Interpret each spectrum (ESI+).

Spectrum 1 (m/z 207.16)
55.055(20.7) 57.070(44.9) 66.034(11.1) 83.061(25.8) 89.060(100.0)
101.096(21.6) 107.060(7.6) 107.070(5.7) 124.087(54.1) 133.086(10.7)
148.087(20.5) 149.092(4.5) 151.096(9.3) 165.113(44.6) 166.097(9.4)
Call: Low-mass fragments fit 148.087 C8H10N3+, 133.086 C6H13O3+, 124.087 C6H10N3+, 107.070 C4H11O3+, 107.060 C6H7N2+, 101.096 C6H13O+, 89.060 C4H9O2+, 83.061 C4H7N2+, 66.034 C4H4N+, 57.070 C4H9+. Possible markers: 89.060 (polyethylene glycol unit). Eluted at 7.2 min.

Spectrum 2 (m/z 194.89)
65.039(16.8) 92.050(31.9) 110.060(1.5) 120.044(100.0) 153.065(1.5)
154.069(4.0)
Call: No annotation. Eluted at 7.3 min.

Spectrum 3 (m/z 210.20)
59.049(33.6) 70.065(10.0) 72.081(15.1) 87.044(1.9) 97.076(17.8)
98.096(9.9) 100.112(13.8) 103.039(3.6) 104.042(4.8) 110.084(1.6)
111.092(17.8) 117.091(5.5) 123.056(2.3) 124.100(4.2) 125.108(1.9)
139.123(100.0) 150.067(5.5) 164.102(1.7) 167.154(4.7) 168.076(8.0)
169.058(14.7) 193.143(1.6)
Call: Unassigned. Eluted at 7.3 min.

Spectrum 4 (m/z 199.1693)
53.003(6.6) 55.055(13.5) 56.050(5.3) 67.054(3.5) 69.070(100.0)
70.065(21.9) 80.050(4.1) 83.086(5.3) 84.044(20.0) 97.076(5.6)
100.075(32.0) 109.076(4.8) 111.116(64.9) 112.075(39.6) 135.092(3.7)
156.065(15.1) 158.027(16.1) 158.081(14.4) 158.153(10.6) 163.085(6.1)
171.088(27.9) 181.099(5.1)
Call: Low-mass fragments fit 111.116 C8H15+, 83.086 C6H11+, 69.070 C5H9+, 55.055 C4H7+. Eluted at 7.3 min.

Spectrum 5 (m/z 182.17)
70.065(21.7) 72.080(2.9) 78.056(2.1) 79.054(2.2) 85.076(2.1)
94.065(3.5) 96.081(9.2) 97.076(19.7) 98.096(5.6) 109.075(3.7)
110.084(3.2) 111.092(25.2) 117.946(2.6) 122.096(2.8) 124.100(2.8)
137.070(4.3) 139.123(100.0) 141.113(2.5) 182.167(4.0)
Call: No confident match or formula. Eluted at 7.3 min.

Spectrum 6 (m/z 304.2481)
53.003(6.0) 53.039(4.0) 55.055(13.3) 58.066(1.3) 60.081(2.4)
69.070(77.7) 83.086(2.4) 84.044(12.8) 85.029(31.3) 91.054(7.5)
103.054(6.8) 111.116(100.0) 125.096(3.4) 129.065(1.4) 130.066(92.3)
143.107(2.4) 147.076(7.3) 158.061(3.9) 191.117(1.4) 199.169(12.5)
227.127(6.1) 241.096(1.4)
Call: Low-mass fragments fit 111.116 C8H15+, 103.054 C8H7+, 91.054 C7H7+, 85.029 C4H5O2+, 84.044 C4H6NO+, 69.070 C5H9+, 55.055 C4H7+. Possible markers: 85.029 (the acylcarnitine marker). Eluted at 7.3 min.

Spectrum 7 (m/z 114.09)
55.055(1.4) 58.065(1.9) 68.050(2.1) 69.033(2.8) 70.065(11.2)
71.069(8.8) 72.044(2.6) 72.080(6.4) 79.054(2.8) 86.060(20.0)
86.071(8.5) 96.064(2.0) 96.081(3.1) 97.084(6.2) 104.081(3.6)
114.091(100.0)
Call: Low-mass fragments fit 96.081 C6H10N+, 86.071 C3H8N3+, 86.060 C4H8NO+, 72.080 C4H10N+, 72.044 C3H6NO+, 70.065 C4H8N+, 69.033 C4H5O+, 68.050 C4H6N+, 58.065 C3H8N+, 55.055 C4H7+. Possible markers: 70.065 (proline immonium). Eluted at 7.3 min.

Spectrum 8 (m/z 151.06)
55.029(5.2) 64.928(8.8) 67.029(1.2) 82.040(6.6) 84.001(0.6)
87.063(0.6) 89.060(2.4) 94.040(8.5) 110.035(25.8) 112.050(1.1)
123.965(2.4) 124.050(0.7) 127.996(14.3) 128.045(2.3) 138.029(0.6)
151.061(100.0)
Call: Low-mass fragments fit 110.035 C4H4N3O+, 94.040 C4H4N3+, 89.060 C4H9O2+, 82.040 C3H4N3+, 55.029 C2H3N2+. Eluted at 7.3 min.

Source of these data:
Source: Homo sapiens
Acquired on: Q Exactive
Run details: method: pHILIC, Q Exactive, positive mode MS/MS; material: urine; clinical group: resistant hypertension patients; smoking: NonSmoker; extract: chloroform/methanol/water (1:3:1)
Dataset: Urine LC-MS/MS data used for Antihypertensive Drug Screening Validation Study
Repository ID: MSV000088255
